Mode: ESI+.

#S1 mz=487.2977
375.1724[100] [C21H28O4P+] 319.1107[67] [C17H20O4P+] 263.0470[33] [C13H12O4P+] 376.1751[26] 320.1128[10] 431.2372[8]
264.0494[5] 281.2468[3] 377.1779[3] 393.1808[3]
ID: Tentatively CC(C)(C)c1cc2c(c(C(C)(C)C)c1)OP(=O)(O)Oc1c(cc(C(C)(C)C)cc1C(C)(C)C)C2 (C29H43O4P, [M+H]+). Class: Organic phosphoric acids and derivatives. Observed at 8.2 min.
Chance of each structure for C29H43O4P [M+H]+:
  CC(C)(C)c1cc2c(c(C(C)(C)C)c1)OP(=O)(O)Oc1c(cc(C(C)(C)C)cc1C(C)(C)C)C2: 0.58
  none of these: 0.42

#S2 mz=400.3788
311.2946[100] [C20H39O2+ (loss of C4H11NO)] 312.2972[22] 400.3791[9] [precursor] 313.2999[3]
ID: [M]+ of C24H50NO3; a weak lead is 2-hydroxyethyl-dimethyl-(2-octadecanoyloxyethyl)azanium, CCCCCCCCCCCCCCCCCC(=O)OCC[N+](C)(C)CCO or something close to it. Observed at 8.3 min.
Chance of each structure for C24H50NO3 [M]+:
  2-hydroxyethyl-dimethyl-(2-octadecanoyloxyethyl)azanium, CCCCCCCCCCCCCCCCCC(=O)OCC[N+](C)(C)CCO: 0.59
  none of these: 0.41

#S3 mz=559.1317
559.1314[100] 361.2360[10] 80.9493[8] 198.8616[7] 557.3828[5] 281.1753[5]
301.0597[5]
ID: Reads as siloxane background ion. A better scan would help confirm this. Observed at 9.0 min.

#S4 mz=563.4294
339.2506[100] [C18H36NaO4+] 563.4291[32] [precursor] 340.2535[23] 283.1870[8] [C14H28NaO4+] 247.1680[5] [C14H24NaO2+] 310.3108[5]
561.3994[5] 341.2569[4] 282.2747[4] 560.4283[3] 560.1247[3]
ID: Tentative composition C32H60NaO6+. A better scan would help confirm this. Observed at 9.2 min.

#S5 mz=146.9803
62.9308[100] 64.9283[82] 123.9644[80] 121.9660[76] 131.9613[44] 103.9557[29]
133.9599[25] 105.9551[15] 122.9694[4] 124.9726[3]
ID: Reads as inorganic or metal-containing ion. Observed at 9.2 min.

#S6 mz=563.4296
339.2506[100] [C18H36NaO4+] 563.4290[40] [precursor] 340.2533[17] 561.4019[8] 282.2784[6] 283.1883[6] [C14H28NaO4+]
310.3080[6] 247.1636[4] 341.2683[3] 561.3514[3] 281.1689[3] 283.2788[3]
560.4352[3] 339.2098[3]
ID: Tentative composition C32H60NaO6+. A better scan would help confirm this. Observed at 9.2 min.

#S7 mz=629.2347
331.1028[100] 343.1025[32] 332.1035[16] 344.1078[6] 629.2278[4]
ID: Tentative formulas, best first: C34H38NaO10+ 0.19. Observed at 9.3 min.

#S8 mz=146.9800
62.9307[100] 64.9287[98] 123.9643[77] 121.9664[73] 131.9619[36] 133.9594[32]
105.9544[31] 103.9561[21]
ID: Reads as inorganic or metal-containing ion. Observed at 9.7 min.

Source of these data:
Organism: Homo sapiens
Instrument: maXis
Preparation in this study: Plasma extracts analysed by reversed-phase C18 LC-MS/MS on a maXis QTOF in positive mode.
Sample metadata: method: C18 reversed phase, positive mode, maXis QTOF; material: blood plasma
Project: ONR - Human-Plasma - QTOF
Keywords: human, plasma
